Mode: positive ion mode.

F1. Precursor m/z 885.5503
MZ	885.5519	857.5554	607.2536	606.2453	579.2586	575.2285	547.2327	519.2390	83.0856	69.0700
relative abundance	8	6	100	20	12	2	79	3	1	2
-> Tentatively Pheophytin-b, C=Cc1c(C)c2cc3nc(c4c5[nH]c(cc6nc(cc1[nH]2)C(C=O)=C6CC)c(C)c5C(=O)C4C(=O)OC)C(CCC(=O)OCC=C(C)CCCC(C)CCCC(C)CCCC(C)C)C3C or a related isomer (C55H72N4O6, [M+H]+). Class: Tetrapyrroles and derivatives. (p = 0.67). Observed at 7.8 min.
Fragment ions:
  m/z 547.2327 C33H31N4O4+
  m/z 579.2586 C34H35N4O5+
  m/z 606.2453 C35H34N4O6+•
  m/z 607.2536 C35H35N4O6+
  m/z 857.5554 C54H73N4O5+
  m/z 885.5519 precursor
Structure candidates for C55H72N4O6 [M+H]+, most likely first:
  Pheophytin-b, C=Cc1c(C)c2cc3nc(c4c5[nH]c(cc6nc(cc1[nH]2)C(C=O)=C6CC)c(C)c5C(=O)C4C(=O)OC)C(CCC(=O)OCC=C(C)CCCC(C)CCCC(C)CCCC(C)C)C3C (0.67)
  other (0.33)

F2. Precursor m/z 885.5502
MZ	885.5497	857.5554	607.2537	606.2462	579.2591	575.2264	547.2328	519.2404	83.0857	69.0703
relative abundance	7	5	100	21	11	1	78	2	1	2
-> Tentatively Pheophytin-b, C=Cc1c(C)c2cc3nc(c4c5[nH]c(cc6nc(cc1[nH]2)C(C=O)=C6CC)c(C)c5C(=O)C4C(=O)OC)C(CCC(=O)OCC=C(C)CCCC(C)CCCC(C)CCCC(C)C)C3C or a related isomer (C55H72N4O6, [M+H]+). Class: Tetrapyrroles and derivatives. (p = 0.67). Observed at 7.8 min.
Fragment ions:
  m/z 547.2328 C33H31N4O4+
  m/z 579.2591 C34H35N4O5+
  m/z 606.2462 C35H34N4O6+•
  m/z 607.2537 C35H35N4O6+
  m/z 857.5554 C54H73N4O5+
  m/z 885.5497 precursor
Structure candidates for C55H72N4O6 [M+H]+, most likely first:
  Pheophytin-b, C=Cc1c(C)c2cc3nc(c4c5[nH]c(cc6nc(cc1[nH]2)C(C=O)=C6CC)c(C)c5C(=O)C4C(=O)OC)C(CCC(=O)OCC=C(C)CCCC(C)CCCC(C)CCCC(C)C)C3C (0.67)
  other (0.33)

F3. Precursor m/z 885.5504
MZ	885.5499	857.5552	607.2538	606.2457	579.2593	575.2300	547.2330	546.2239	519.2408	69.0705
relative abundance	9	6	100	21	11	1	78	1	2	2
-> Tentatively Pheophytin-b, C=Cc1c(C)c2cc3nc(c4c5[nH]c(cc6nc(cc1[nH]2)C(C=O)=C6CC)c(C)c5C(=O)C4C(=O)OC)C(CCC(=O)OCC=C(C)CCCC(C)CCCC(C)CCCC(C)C)C3C or a related isomer (C55H72N4O6, [M+H]+). Class: Tetrapyrroles and derivatives. (p = 0.67). Observed at 7.7 min.
Fragment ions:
  m/z 547.2330 C33H31N4O4+
  m/z 579.2593 C34H35N4O5+
  m/z 606.2457 C35H34N4O6+•
  m/z 607.2538 C35H35N4O6+
  m/z 857.5552 C54H73N4O5+
  m/z 885.5499 precursor
Structure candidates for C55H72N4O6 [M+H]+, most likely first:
  Pheophytin-b, C=Cc1c(C)c2cc3nc(c4c5[nH]c(cc6nc(cc1[nH]2)C(C=O)=C6CC)c(C)c5C(=O)C4C(=O)OC)C(CCC(=O)OCC=C(C)CCCC(C)CCCC(C)CCCC(C)C)C3C (0.67)
  other (0.33)

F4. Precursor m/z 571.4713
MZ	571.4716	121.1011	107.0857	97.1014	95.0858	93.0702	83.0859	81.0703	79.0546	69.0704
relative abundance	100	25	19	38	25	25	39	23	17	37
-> Best ion formula, uncertain: C37H63O4+. Observed at 7.7 min.
Fragment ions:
  m/z 69.0704 C5H9+
  m/z 79.0546 C6H7+
  m/z 81.0703 C6H9+
  m/z 83.0859 C6H11+
  m/z 93.0702 C7H9+
  m/z 95.0858 C7H11+
  m/z 97.1014 C7H13+
  m/z 107.0857 C8H11+
  m/z 121.1011 C9H13+
  m/z 571.4716 precursor

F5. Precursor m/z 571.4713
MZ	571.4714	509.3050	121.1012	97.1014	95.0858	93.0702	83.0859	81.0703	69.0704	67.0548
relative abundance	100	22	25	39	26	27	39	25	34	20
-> Best ion formula, uncertain: C37H63O4+. Observed at 7.7 min.
Fragment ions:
  m/z 67.0548 C5H7+
  m/z 69.0704 C5H9+
  m/z 81.0703 C6H9+
  m/z 83.0859 C6H11+
  m/z 93.0702 C7H9+
  m/z 95.0858 C7H11+
  m/z 97.1014 C7H13+
  m/z 121.1012 C9H13+
  m/z 571.4714 precursor

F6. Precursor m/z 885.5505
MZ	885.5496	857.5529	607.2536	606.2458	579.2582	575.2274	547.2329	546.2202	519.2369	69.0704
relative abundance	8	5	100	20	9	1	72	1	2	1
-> Tentatively Pheophytin-b, C=Cc1c(C)c2cc3nc(c4c5[nH]c(cc6nc(cc1[nH]2)C(C=O)=C6CC)c(C)c5C(=O)C4C(=O)OC)C(CCC(=O)OCC=C(C)CCCC(C)CCCC(C)CCCC(C)C)C3C or a related isomer (C55H72N4O6, [M+H]+). Class: Tetrapyrroles and derivatives. (p = 0.67). Observed at 7.7 min.
Fragment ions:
  m/z 547.2329 C33H31N4O4+
  m/z 579.2582 C34H35N4O5+
  m/z 606.2458 C35H34N4O6+•
  m/z 607.2536 C35H35N4O6+
  m/z 885.5496 precursor
Structure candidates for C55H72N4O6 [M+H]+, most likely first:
  Pheophytin-b, C=Cc1c(C)c2cc3nc(c4c5[nH]c(cc6nc(cc1[nH]2)C(C=O)=C6CC)c(C)c5C(=O)C4C(=O)OC)C(CCC(=O)OCC=C(C)CCCC(C)CCCC(C)CCCC(C)C)C3C (0.67)
  other (0.33)

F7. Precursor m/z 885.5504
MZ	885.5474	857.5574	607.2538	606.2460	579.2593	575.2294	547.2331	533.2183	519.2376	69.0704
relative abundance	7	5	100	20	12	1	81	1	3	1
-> Tentatively Pheophytin-b, C=Cc1c(C)c2cc3nc(c4c5[nH]c(cc6nc(cc1[nH]2)C(C=O)=C6CC)c(C)c5C(=O)C4C(=O)OC)C(CCC(=O)OCC=C(C)CCCC(C)CCCC(C)CCCC(C)C)C3C or a related isomer (C55H72N4O6, [M+H]+). Class: Tetrapyrroles and derivatives. (p = 0.67). Observed at 7.8 min.
Fragment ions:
  m/z 547.2331 C33H31N4O4+
  m/z 579.2593 C34H35N4O5+
  m/z 606.2460 C35H34N4O6+•
  m/z 607.2538 C35H35N4O6+
  m/z 857.5574 C54H73N4O5+
  m/z 885.5474 precursor
Structure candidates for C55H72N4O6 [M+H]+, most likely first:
  Pheophytin-b, C=Cc1c(C)c2cc3nc(c4c5[nH]c(cc6nc(cc1[nH]2)C(C=O)=C6CC)c(C)c5C(=O)C4C(=O)OC)C(CCC(=O)OCC=C(C)CCCC(C)CCCC(C)CCCC(C)C)C3C (0.67)
  other (0.33)

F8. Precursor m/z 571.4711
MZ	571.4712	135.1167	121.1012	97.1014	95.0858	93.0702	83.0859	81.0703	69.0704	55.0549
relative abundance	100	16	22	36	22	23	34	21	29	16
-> Best ion formula, uncertain: C37H63O4+. Observed at 7.7 min.
Fragment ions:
  m/z 55.0549 C4H7+
  m/z 69.0704 C5H9+
  m/z 81.0703 C6H9+
  m/z 83.0859 C6H11+
  m/z 93.0702 C7H9+
  m/z 95.0858 C7H11+
  m/z 97.1014 C7H13+
  m/z 121.1012 C9H13+
  m/z 135.1167 C10H15+
  m/z 571.4712 precursor

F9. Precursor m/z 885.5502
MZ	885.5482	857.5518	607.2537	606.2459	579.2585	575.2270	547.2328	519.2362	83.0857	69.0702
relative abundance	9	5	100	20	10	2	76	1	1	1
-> Tentatively Pheophytin-b, C=Cc1c(C)c2cc3nc(c4c5[nH]c(cc6nc(cc1[nH]2)C(C=O)=C6CC)c(C)c5C(=O)C4C(=O)OC)C(CCC(=O)OCC=C(C)CCCC(C)CCCC(C)CCCC(C)C)C3C or a related isomer (C55H72N4O6, [M+H]+). Class: Tetrapyrroles and derivatives. (p = 0.67). Observed at 7.8 min.
Fragment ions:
  m/z 547.2328 C33H31N4O4+
  m/z 579.2585 C34H35N4O5+
  m/z 606.2459 C35H34N4O6+•
  m/z 607.2537 C35H35N4O6+
  m/z 885.5482 precursor
Structure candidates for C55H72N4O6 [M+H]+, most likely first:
  Pheophytin-b, C=Cc1c(C)c2cc3nc(c4c5[nH]c(cc6nc(cc1[nH]2)C(C=O)=C6CC)c(C)c5C(=O)C4C(=O)OC)C(CCC(=O)OCC=C(C)CCCC(C)CCCC(C)CCCC(C)C)C3C (0.67)
  other (0.33)

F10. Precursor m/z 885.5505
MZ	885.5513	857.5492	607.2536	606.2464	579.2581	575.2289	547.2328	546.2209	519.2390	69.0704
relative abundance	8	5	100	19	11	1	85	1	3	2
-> Tentatively Pheophytin-b, C=Cc1c(C)c2cc3nc(c4c5[nH]c(cc6nc(cc1[nH]2)C(C=O)=C6CC)c(C)c5C(=O)C4C(=O)OC)C(CCC(=O)OCC=C(C)CCCC(C)CCCC(C)CCCC(C)C)C3C or a related isomer (C55H72N4O6, [M+H]+). Class: Tetrapyrroles and derivatives. (p = 0.67). Observed at 7.7 min.
Fragment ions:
  m/z 547.2328 C33H31N4O4+
  m/z 579.2581 C34H35N4O5+
  m/z 606.2464 C35H34N4O6+•
  m/z 607.2536 C35H35N4O6+
  m/z 885.5513 precursor
Structure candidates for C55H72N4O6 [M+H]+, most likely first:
  Pheophytin-b, C=Cc1c(C)c2cc3nc(c4c5[nH]c(cc6nc(cc1[nH]2)C(C=O)=C6CC)c(C)c5C(=O)C4C(=O)OC)C(CCC(=O)OCC=C(C)CCCC(C)CCCC(C)CCCC(C)C)C3C (0.67)
  other (0.33)

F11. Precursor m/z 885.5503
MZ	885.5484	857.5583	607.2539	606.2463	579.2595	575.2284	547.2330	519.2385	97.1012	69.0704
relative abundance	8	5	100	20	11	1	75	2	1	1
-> Tentatively Pheophytin-b, C=Cc1c(C)c2cc3nc(c4c5[nH]c(cc6nc(cc1[nH]2)C(C=O)=C6CC)c(C)c5C(=O)C4C(=O)OC)C(CCC(=O)OCC=C(C)CCCC(C)CCCC(C)CCCC(C)C)C3C or a related isomer (C55H72N4O6, [M+H]+). Class: Tetrapyrroles and derivatives. (p = 0.67). Observed at 7.8 min.
Fragment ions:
  m/z 547.2330 C33H31N4O4+
  m/z 579.2595 C34H35N4O5+
  m/z 606.2463 C35H34N4O6+•
  m/z 607.2539 C35H35N4O6+
  m/z 857.5583 C54H73N4O5+
  m/z 885.5484 precursor
Structure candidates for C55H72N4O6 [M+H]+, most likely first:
  Pheophytin-b, C=Cc1c(C)c2cc3nc(c4c5[nH]c(cc6nc(cc1[nH]2)C(C=O)=C6CC)c(C)c5C(=O)C4C(=O)OC)C(CCC(=O)OCC=C(C)CCCC(C)CCCC(C)CCCC(C)C)C3C (0.67)
  other (0.33)

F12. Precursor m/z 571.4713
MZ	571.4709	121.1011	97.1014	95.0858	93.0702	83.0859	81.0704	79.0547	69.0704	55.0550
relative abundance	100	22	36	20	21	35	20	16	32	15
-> Best ion formula, uncertain: C37H63O4+. Observed at 7.8 min.
Fragment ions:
  m/z 55.0550 C4H7+
  m/z 69.0704 C5H9+
  m/z 79.0547 C6H7+
  m/z 81.0704 C6H9+
  m/z 83.0859 C6H11+
  m/z 93.0702 C7H9+
  m/z 95.0858 C7H11+
  m/z 97.1014 C7H13+
  m/z 121.1011 C9H13+
  m/z 571.4709 precursor

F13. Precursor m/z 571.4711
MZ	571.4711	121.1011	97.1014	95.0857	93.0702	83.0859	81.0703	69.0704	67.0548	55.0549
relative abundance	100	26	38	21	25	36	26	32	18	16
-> Best ion formula, uncertain: C37H63O4+. Observed at 7.7 min.
Fragment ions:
  m/z 55.0549 C4H7+
  m/z 67.0548 C5H7+
  m/z 69.0704 C5H9+
  m/z 81.0703 C6H9+
  m/z 83.0859 C6H11+
  m/z 93.0702 C7H9+
  m/z 95.0857 C7H11+
  m/z 97.1014 C7H13+
  m/z 121.1011 C9H13+
  m/z 571.4711 precursor

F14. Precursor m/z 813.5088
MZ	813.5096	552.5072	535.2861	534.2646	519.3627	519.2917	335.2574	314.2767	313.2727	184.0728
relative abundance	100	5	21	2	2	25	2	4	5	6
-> Best ion formula, uncertain: C45H74NaO11+. This scan alone may not settle the call. (p = 0.73). Observed at 7.7 min.
Fragment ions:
  m/z 184.0728 C9H12O4+•
  m/z 313.2727 C19H37O3+
  m/z 335.2574 C21H35O3+
  m/z 519.2917 C27H44NaO8+
  m/z 535.2861 C27H44NaO9+
  m/z 813.5096 precursor
Structure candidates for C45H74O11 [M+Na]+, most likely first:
  oligomycin A, CCC1C=CC=CCC(C)C(O)C(C)(O)C(=O)C(C)C(O)C(C)C(=O)C(C)C(O)C(C)C=CC(=O)OC2C(C)C(CC1)OC1(CCC(C)C(CC(C)O)O1)C2C (0.14)
  other (0.86)

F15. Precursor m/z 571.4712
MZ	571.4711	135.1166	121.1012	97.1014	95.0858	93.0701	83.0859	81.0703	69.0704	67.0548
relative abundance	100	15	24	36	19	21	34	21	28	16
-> Best ion formula, uncertain: C37H63O4+. Observed at 7.8 min.
Fragment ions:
  m/z 67.0548 C5H7+
  m/z 69.0704 C5H9+
  m/z 81.0703 C6H9+
  m/z 83.0859 C6H11+
  m/z 93.0701 C7H9+
  m/z 95.0858 C7H11+
  m/z 97.1014 C7H13+
  m/z 121.1012 C9H13+
  m/z 135.1166 C10H15+
  m/z 571.4711 precursor

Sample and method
Organism: Atriplex canescens
Instrument: Orbitrap Fusion
Sample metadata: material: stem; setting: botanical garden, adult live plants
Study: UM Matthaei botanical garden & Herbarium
Keywords: Plant peptides
